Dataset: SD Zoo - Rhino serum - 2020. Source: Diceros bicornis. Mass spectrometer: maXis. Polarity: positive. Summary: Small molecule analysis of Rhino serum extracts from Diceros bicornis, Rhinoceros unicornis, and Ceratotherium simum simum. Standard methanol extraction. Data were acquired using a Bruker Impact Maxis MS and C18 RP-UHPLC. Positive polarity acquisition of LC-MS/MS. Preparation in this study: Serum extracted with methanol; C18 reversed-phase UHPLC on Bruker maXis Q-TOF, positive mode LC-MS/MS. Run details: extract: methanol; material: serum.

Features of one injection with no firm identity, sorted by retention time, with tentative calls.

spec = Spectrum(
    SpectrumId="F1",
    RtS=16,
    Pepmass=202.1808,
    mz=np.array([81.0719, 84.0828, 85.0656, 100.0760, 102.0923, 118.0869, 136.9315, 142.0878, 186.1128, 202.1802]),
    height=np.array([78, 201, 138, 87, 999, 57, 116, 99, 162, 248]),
    annotation=["", "", "C5H9O+", "C5H10NO+", "C5H12NO+", "C5H12NO2+", "", "", "", "C11H24NO2+ (precursor)"]
)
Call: Ion C11H24NO2+, likely [M+H]+ of C11H23NO2; structure open.
Ranked candidates for C11H23NO2 [M+H]+: 4-Hydroxy-1-(2-hydroxyethyl)-2,2,6,6-tetramethylpiperidine, CC1(C)CC(O)CC(C)(C)N1CCO, p=0.44 | 1-(1-hydroxyethyl)-2,2,6,6-tetramethylpiperidin-4-ol, CC(O)N1C(C)(C)CC(O)CC1(C)C, p=0.03 | none of these, p=0.53

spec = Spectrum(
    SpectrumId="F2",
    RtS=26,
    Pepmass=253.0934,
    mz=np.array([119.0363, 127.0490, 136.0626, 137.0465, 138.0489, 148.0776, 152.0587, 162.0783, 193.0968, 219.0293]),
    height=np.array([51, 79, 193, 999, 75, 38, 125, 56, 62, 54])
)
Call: Ranked ion formulas (unconfirmed): C10H13N4O4+ 0.35.

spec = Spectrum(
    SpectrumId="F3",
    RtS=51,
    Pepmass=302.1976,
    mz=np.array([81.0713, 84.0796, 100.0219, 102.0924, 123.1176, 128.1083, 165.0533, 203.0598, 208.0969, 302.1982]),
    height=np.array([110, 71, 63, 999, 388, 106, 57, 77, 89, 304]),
    annotation=["C6H9+", "", "", "C5H12NO+", "C9H15+", "C7H14NO+", "", "", "", "C15H28NO5+ (precursor)"]
)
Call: Tentatively CC1(C)CC(OC(=O)CCC(=O)O)CC(C)(C)N1CCO (C15H27NO5, [M+H]+).
Ranked candidates for C15H27NO5 [M+H]+: CC1(C)CC(OC(=O)CCC(=O)O)CC(C)(C)N1CCO, p=0.64 | CC1(C)CC(O)CC(C)(C)N1CCOC(=O)CCC(=O)O, p=0.05 | CCON1C(C)(C)CC(OC(=O)CCC(=O)O)CC1(C)C, p=0.04 | CC(O)N1C(C)(C)CC(OC(=O)CCC(=O)O)CC1(C)C, p=0.03 | none of these, p=0.24

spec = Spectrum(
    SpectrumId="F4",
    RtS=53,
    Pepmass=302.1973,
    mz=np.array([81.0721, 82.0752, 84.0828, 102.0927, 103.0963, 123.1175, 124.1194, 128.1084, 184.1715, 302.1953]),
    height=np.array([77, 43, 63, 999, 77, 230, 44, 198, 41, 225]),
    annotation=["", "", "", "C5H12NO+", "", "C9H15+", "", "C7H14NO+", "C11H22NO+", "C15H28NO5+ (precursor)"]
)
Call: Tentatively CC1(C)CC(OC(=O)CCC(=O)O)CC(C)(C)N1CCO (C15H27NO5, [M+H]+).
Ranked candidates for C15H27NO5 [M+H]+: CC1(C)CC(OC(=O)CCC(=O)O)CC(C)(C)N1CCO, p=0.65 | CC1(C)CC(O)CC(C)(C)N1CCOC(=O)CCC(=O)O, p=0.05 | CCON1C(C)(C)CC(OC(=O)CCC(=O)O)CC1(C)C, p=0.04 | CC(O)N1C(C)(C)CC(OC(=O)CCC(=O)O)CC1(C)C, p=0.03 | none of these, p=0.23

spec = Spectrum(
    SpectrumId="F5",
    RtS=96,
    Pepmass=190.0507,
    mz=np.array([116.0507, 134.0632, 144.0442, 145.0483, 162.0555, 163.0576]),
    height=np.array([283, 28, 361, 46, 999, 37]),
    annotation=["C8H6N+", "", "C9H6NO+", "", "C9H8NO2+", ""]
)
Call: Tentatively Kynurenic acid, O=C(O)c1cc(=O)c2ccccc2[nH]1 or a related isomer (C10H7NO3, [M+H]+). Likely class: Quinolines and derivatives.
Ranked candidates for C10H7NO3 [M+H]+: Kynurenic acid, O=C(O)c1cc(=O)c2ccccc2[nH]1, p=0.40 | 8-hydroxy-2-quinolinecarboxylic acid, O=C(O)c1ccc2cccc(O)c2n1, p=0.05 | none of these, p=0.55

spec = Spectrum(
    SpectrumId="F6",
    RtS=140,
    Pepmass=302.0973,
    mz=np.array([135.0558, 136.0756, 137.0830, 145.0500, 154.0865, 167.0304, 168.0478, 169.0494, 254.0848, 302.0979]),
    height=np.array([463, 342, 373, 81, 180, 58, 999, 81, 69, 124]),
    annotation=["C7H7N2O+", "C8H10NO+", "", "", "C8H12NO2+", "", "C8H10NOS+", "", "", "C15H16N3O2S+ (precursor)"]
)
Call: Tentatively Cc1c[nH]c(CSc2nc3ccc(O)cc3[nH]2)c(C)c1=O (C15H15N3O2S, [M+H]+). Likely class: Benzimidazoles.
Ranked candidates for C15H15N3O2S [M+H]+: Cc1c[nH]c(CSc2nc3ccc(O)cc3[nH]2)c(C)c1=O, p=0.56 | COc1ccnc(CSc2nc3c(O)cccc3[nH]2)c1C (in silico), p=0.04 | none of these, p=0.40

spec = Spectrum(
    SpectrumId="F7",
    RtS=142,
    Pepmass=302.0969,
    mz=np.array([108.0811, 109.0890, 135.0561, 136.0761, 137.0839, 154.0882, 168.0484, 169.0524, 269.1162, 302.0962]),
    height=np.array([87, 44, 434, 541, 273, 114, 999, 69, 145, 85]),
    annotation=["C7H10N+", "", "C7H7N2O+", "C8H10NO+", "C8H11NO+•", "", "C8H10NOS+", "", "C15H15N3O2+•", "C15H16N3O2S+ (precursor)"]
)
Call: Tentatively Cc1c[nH]c(CSc2nc3ccc(O)cc3[nH]2)c(C)c1=O (C15H15N3O2S, [M+H]+). Likely class: Benzimidazoles.
Ranked candidates for C15H15N3O2S [M+H]+: Cc1c[nH]c(CSc2nc3ccc(O)cc3[nH]2)c(C)c1=O, p=0.57 | COc1ccnc(CSc2nc3c(O)cccc3[nH]2)c1C (in silico), p=0.04 | none of these, p=0.39

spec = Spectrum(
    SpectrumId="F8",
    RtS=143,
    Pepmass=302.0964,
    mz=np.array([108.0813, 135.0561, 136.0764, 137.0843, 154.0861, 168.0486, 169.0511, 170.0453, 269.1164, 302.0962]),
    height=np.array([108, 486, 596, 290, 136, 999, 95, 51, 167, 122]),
    annotation=["C7H10N+", "C7H7N2O+", "C8H10NO+", "C8H11NO+•", "C8H12NO2+", "C8H10NOS+", "", "", "C15H15N3O2+•", "C15H16N3O2S+ (precursor)"]
)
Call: Tentatively Cc1c[nH]c(CSc2nc3ccc(O)cc3[nH]2)c(C)c1=O (C15H15N3O2S, [M+H]+). Likely class: Benzimidazoles.
Ranked candidates for C15H15N3O2S [M+H]+: Cc1c[nH]c(CSc2nc3ccc(O)cc3[nH]2)c(C)c1=O, p=0.57 | COc1ccnc(CSc2nc3c(O)cccc3[nH]2)c1C (in silico), p=0.04 | none of these, p=0.39

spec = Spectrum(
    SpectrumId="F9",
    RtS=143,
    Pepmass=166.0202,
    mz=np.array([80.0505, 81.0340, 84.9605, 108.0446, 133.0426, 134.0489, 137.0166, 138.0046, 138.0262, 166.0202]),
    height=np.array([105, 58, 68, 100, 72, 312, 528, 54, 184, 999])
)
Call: Mass differences fit CO to 138.0262.

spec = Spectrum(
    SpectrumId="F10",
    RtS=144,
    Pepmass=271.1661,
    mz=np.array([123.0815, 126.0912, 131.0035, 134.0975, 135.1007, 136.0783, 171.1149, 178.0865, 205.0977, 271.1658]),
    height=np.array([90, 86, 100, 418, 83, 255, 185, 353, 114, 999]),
    annotation=["C8H11O+", "C7H12NO+", "", "C9H12N+", "", "", "", "C10H12NO2+", "C11H13N2O2+", "C13H23N2O4+ (precursor)"]
)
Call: Ion C13H23N2O4+, likely [M+H]+ of C13H22N2O4; structure open. This scan alone may not settle the call.

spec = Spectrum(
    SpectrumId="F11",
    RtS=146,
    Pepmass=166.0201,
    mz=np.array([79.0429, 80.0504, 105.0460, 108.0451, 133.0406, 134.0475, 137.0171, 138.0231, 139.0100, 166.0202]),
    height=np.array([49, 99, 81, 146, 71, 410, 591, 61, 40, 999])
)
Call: Unassigned.

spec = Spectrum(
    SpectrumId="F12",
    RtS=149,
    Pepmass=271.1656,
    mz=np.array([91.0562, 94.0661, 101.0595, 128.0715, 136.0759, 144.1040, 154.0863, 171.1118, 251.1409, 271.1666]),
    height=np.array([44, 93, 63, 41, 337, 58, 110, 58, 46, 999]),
    annotation=["", "C6H8N+", "C5H9O2+", "C6H10NO2+", "C8H10NO+", "", "C8H12NO2+", "", "", "C13H23N2O4+ (precursor)"]
)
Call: Ion formula probably C13H23N2O4+. This scan alone may not settle the call.

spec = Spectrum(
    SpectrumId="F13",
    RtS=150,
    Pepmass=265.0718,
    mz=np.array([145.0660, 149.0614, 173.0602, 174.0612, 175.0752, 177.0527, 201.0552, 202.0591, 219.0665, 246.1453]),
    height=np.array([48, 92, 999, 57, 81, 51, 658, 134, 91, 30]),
    annotation=["C10H9O+", "C9H9O2+", "C11H9O2+", "", "", "", "C12H9O3+", "", "C12H11O4+", ""]
)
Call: Ion C13H13O6+, likely [M+H]+ of C13H12O6; structure open.

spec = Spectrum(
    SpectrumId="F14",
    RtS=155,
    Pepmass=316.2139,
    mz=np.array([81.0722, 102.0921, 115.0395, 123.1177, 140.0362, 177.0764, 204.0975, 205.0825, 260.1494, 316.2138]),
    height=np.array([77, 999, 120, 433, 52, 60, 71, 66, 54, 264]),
    annotation=["", "C5H12NO+", "C5H7O3+", "C9H15+", "", "C7H13O5+", "", "", "C12H22NO5+", "C16H30NO5+ (precursor)"]
)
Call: Ion C16H30NO5+, likely [M+H]+ of C16H29NO5; structure open.
Ranked candidates for C16H29NO5 [M+H]+: COC(=O)CCC(=O)OCCN1C(C)(C)CC(O)CC1(C)C, p=0.11 | CC1(C)CC(OC(=O)CCCC(=O)O)CC(C)(C)N1CCO (in silico), p=0.03 | COC(=O)CCC(=O)OC1CC(C)(C)N(CCO)C(C)(C)C1 (in silico), p=0.03 | none of these, p=0.83

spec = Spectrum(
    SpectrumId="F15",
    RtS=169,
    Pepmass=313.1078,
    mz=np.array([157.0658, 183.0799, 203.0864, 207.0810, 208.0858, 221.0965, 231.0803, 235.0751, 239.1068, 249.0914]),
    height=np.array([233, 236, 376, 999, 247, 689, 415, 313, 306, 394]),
    annotation=["C11H9O+", "", "C16H11+", "C15H11O+", "", "C16H13O+", "", "", "C16H15O2+", "C17H13O2+"]
)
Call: Ion C18H17O5+, likely [M+H]+ of C18H16O5; structure open.

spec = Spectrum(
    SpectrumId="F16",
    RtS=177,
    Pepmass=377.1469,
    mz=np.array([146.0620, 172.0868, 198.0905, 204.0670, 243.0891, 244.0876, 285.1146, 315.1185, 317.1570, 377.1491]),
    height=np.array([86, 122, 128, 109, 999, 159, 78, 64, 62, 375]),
    annotation=["", "", "", "C11H10NO3+", "C12H11N4O2+ (piece *n1c2nc(=O)[nH]c(=O)c-2nc2cc(C)c(C)cc21)", "C16H10N3+", "", "", "", "C17H21N4O6+ (precursor)"]
)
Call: [M+H]+ of C17H20N4O6, probably Riboflavin, Cc1cc2nc3c(=O)[nH]c(=O)nc-3n(CC(O)C(O)C(O)CO)c2cc1C. Likely class: Pteridines and derivatives.
Ranked candidates for C17H20N4O6 [M+H]+: Riboflavin, Cc1cc2nc3c(=O)[nH]c(=O)nc-3n(CC(O)C(O)C(O)CO)c2cc1C, p=0.89 | none of these, p=0.11

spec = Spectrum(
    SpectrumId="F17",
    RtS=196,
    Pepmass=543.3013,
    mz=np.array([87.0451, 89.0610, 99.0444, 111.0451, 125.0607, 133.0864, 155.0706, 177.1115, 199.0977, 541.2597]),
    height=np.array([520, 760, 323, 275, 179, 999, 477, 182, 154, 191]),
    annotation=["C4H7O2+", "C4H9O2+", "C5H7O2+", "C6H7O2+", "C7H9O2+", "C6H13O3+", "C8H11O3+", "", "C10H15O4+", ""]
)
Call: Ion C24H47O13+, likely [M+H]+ of C24H46O13; structure open.
Ranked candidates for C24H46O13 [M+H]+: OCCOCCOCCOCCOCCOC1COC2C(OCCOCCOCCOCCO)COC12 (in silico), p=0.09 | O=C(O)CCCCC(=O)OCCOCCOCCOCCOCCOCCOCCOCCOCCO, p=0.04 | none of these, p=0.87

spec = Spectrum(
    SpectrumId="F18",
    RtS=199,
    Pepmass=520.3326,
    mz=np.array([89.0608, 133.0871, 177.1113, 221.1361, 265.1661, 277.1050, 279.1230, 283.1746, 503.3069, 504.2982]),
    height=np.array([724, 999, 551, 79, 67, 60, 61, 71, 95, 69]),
    annotation=["C4H9O2+ (piece *CCOCCO)", "C6H13O3+ (piece *CCOCCOCCO)", "", "", "C12H25O6+ (piece *CCOCCOCCOCCOCCOCCO)", "", "C15H19O5+", "", "C22H47O12+", ""]
)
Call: [M+NH4]+ of C22H46O12, probably undecaethylene glycol, OCCOCCOCCOCCOCCOCCOCCOCCOCCOCCOCCO. This scan alone may not settle the call.
Ranked candidates for C22H46O12 [M+NH4]+: undecaethylene glycol, OCCOCCOCCOCCOCCOCCOCCOCCOCCOCCOCCO, p=0.76 | CCOC(O)COCCOCCOCCOCCOCCOCCOCCOCCOCCO, p=0.08 | none of these, p=0.16

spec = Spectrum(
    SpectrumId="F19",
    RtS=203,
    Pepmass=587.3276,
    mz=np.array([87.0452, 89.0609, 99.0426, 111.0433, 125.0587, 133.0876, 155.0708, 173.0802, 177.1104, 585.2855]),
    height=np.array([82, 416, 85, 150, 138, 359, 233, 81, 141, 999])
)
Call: Ion formula probably C26H51O14+. This scan alone may not settle the call.

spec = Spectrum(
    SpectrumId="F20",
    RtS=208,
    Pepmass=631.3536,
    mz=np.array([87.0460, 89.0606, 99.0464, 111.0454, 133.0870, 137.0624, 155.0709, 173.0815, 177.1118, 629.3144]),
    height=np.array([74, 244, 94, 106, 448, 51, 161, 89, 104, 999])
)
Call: Ion formula probably C28H55O15+. This scan alone may not settle the call.

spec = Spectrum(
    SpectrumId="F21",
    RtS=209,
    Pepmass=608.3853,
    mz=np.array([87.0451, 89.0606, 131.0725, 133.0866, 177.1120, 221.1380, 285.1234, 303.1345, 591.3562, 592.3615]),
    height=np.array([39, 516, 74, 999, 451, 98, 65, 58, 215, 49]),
    annotation=["", "C4H9O2+ (piece *CCOCCO)", "", "C6H13O3+ (piece *CCOCCOCCO)", "", "", "", "", "", ""]
)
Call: [M+NH4]+ of C26H54O14, probably HO-PEG13-OH, OCCOCCOCCOCCOCCOCCOCCOCCOCCOCCOCCOCCOCCO. Likely class: Organooxygen compounds.
Ranked candidates for C26H54O14 [M+NH4]+: HO-PEG13-OH, OCCOCCOCCOCCOCCOCCOCCOCCOCCOCCOCCOCCOCCO, p=0.84 | none of these, p=0.16

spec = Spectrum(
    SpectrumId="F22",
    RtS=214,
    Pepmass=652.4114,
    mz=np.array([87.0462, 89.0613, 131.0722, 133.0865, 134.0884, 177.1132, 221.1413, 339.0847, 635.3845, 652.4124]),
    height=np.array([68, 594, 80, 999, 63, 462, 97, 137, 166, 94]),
    annotation=["", "", "", "C6H13O3+", "", "C8H17O4+", "", "", "", "C28H62NO15+ (precursor)"]
)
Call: Ion formula probably C28H62NO15+. This spectrum alone may not be enough to confirm it.
Ranked candidates for C28H58O15 [M+NH4]+: HO-PEG14-OH, OCCOCCOCCOCCOCCOCCOCCOCCOCCOCCOCCOCCOCCOCCO, p=0.47 | none of these, p=0.53

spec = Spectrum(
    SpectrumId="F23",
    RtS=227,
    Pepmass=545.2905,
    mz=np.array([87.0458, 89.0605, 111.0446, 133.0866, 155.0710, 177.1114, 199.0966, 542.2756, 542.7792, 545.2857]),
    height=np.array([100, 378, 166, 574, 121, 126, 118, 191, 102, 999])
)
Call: Small ions: 89.0605 C4H9O2+.

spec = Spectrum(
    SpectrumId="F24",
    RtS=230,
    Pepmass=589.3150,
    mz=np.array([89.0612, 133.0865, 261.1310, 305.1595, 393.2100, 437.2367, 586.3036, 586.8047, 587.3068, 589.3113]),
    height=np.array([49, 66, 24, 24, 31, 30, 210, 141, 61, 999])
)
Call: Unknown.

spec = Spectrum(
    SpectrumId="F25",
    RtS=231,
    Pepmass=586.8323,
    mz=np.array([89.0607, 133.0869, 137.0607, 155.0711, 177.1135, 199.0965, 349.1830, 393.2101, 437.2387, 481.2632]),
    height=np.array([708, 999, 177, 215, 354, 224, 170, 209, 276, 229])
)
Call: Small ions: 133.0869 C6H13O3+, 89.0607 C4H9O2+.

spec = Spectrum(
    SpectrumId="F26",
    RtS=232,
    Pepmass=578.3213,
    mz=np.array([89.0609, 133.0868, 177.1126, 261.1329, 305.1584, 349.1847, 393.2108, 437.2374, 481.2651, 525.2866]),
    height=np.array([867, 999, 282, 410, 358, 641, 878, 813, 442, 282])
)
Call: Small ions: 133.0868 C6H13O3+, 89.0609 C4H9O2+.

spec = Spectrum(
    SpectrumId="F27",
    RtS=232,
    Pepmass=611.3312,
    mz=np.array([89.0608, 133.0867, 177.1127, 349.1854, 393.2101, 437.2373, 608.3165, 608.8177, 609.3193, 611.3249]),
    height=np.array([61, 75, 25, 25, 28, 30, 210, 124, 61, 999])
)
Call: Small ions: 133.0867 C6H13O3+, 89.0608 C4H9O2+.

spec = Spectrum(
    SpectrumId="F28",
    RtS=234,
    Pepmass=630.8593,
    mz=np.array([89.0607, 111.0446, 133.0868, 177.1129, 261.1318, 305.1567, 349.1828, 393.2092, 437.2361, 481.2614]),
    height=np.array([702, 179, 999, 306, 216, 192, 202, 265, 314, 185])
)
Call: Small ions: 133.0868 C6H13O3+, 89.0607 C4H9O2+.

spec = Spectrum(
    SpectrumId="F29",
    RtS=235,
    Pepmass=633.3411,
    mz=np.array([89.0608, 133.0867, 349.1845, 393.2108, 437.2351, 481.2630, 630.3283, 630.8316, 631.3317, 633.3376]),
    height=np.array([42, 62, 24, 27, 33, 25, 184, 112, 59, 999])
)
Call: Small ions: 133.0867 C6H13O3+, 89.0608 C4H9O2+.

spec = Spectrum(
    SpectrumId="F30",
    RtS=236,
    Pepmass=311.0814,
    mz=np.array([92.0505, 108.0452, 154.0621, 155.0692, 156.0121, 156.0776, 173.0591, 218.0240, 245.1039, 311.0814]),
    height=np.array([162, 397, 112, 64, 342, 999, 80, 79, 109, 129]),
    annotation=["C6H6N+ (piece *c1ccc(N)cc1)", "C6H6NO+", "C6H8N3O2+ (piece *Nc1cc(OC)nc(OC)n1)", "", "C6H6NO2S+ (piece *S(=O)(=O)c1ccc(N)cc1)", "C6H10N3O2+ (piece *Nc1cc(OC)nc(OC)n1)", "", "C6H8N3O4S+ (piece *S(=O)(=O)Nc1cc(OC)nc(OC)n1)", "C12H13N4O2+", "C12H15N4O4S+ (precursor)"]
)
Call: [M+H]+ of C12H14N4O4S, probably Sulfadimethoxine, COc1cc(NS(=O)(=O)c2ccc(N)cc2)nc(OC)n1. Likely class: Benzene and substituted derivatives.
Ranked candidates for C12H14N4O4S [M+H]+: Sulfadimethoxine, COc1cc(NS(=O)(=O)c2ccc(N)cc2)nc(OC)n1, p=0.79 | sulphamoprine, COc1cc(OC)nc(NS(=O)(=O)c2ccc(N)cc2)n1, p=0.09 | Sulfadoxine, COc1ncnc(NS(=O)(=O)c2ccc(N)cc2)c1OC, p=0.05 | none of these, p=0.07

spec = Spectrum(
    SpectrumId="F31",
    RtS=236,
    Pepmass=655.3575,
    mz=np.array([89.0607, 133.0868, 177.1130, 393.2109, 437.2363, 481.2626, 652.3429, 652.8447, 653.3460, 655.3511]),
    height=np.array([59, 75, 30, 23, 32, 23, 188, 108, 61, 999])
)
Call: Small ions: 133.0868 C6H13O3+, 89.0607 C4H9O2+.

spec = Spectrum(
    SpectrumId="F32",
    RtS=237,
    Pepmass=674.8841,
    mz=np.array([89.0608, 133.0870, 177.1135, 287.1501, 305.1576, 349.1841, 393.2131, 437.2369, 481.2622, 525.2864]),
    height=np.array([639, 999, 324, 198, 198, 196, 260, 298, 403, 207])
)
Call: Small ions: 133.0870 C6H13O3+, 89.0608 C4H9O2+.

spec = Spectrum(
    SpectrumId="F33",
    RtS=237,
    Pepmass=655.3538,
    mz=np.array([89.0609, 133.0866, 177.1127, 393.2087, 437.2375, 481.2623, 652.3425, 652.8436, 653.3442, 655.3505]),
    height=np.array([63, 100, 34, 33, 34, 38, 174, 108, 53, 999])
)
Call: Small ions: 89.0609 C4H9O2+.

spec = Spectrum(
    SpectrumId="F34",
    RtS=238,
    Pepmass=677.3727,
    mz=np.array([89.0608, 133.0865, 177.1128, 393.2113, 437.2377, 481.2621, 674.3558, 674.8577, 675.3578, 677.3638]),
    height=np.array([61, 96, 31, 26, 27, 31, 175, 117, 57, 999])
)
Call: Small ions: 89.0608 C4H9O2+.
